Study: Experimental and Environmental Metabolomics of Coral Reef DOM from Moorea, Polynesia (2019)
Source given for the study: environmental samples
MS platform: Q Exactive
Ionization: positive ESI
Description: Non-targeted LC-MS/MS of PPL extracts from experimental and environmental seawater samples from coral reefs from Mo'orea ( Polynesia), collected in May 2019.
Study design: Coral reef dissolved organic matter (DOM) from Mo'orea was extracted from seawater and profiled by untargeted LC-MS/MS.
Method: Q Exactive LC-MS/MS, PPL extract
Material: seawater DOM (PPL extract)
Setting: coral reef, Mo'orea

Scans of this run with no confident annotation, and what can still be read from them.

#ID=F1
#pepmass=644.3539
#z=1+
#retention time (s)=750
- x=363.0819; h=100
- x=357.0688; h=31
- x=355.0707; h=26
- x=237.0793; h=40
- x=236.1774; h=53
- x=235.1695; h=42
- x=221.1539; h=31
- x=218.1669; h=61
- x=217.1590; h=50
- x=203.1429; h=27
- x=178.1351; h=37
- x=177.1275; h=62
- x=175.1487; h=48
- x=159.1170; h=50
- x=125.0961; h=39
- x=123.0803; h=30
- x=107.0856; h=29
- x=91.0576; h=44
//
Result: Low-mass fragments fit 159.1170 C12H15+, 125.0961 C8H13O+, 123.0803 C8H11O+. No formula scored well. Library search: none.

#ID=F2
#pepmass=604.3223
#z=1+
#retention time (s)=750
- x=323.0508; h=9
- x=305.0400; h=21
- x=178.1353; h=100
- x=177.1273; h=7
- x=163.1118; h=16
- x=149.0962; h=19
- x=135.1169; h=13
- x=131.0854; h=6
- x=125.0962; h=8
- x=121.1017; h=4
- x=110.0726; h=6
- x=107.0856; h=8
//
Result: Low-mass fragments fit 163.1118 C11H15O+, 149.0962 C10H13O+, 135.1169 C10H15+. No formula scored well. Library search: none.

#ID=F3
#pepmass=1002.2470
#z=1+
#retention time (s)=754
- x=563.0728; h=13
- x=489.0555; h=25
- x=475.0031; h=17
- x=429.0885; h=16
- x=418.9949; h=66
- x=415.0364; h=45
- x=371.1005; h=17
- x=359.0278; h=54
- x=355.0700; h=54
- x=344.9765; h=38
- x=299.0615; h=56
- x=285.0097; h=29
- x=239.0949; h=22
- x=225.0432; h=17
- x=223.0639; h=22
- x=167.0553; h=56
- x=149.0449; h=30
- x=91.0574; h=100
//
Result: Reads as siloxane background ion.

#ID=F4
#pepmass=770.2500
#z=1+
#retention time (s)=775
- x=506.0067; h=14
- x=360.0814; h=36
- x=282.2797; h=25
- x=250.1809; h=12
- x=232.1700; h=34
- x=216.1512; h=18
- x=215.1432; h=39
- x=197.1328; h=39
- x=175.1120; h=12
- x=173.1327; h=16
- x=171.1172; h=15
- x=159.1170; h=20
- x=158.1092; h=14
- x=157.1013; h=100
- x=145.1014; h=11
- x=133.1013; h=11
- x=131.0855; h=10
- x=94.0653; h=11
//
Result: Assigned ions: 197.1328 C15H17+, 157.1013 C12H13+. Tentative composition C34H44NO19+.

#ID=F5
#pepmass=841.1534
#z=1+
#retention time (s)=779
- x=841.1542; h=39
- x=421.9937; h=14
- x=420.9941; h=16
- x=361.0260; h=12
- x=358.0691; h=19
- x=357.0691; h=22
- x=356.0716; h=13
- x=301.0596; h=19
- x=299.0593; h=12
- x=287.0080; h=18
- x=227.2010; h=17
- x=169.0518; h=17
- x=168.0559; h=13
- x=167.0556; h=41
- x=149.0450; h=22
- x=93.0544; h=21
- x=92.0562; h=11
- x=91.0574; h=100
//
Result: Low-mass fragments fit 168.0559 C10H6N3+, 149.0450 C5H9O5+, 93.0544 C3H9O3+. No formula scored well. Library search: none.

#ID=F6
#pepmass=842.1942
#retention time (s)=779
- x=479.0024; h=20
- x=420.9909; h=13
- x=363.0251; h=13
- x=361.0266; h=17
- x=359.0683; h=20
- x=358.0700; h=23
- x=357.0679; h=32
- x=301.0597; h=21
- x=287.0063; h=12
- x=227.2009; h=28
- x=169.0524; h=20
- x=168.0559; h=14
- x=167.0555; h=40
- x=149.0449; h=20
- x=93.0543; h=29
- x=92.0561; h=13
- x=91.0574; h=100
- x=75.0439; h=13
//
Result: Low-mass fragments fit 149.0449 C5H9O5+, 93.0543 C3H9O3+, 75.0439 C3H7O2+. No formula scored well. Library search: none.

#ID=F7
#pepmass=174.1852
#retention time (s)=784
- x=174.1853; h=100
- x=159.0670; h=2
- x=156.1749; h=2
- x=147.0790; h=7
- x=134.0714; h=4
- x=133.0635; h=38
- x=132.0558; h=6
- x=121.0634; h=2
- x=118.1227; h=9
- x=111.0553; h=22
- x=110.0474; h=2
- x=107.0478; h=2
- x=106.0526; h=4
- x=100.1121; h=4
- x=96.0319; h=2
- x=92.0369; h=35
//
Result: Losses from the precursor: C4H8 to 118.1227. Composition C10H24NO+; not identified further.
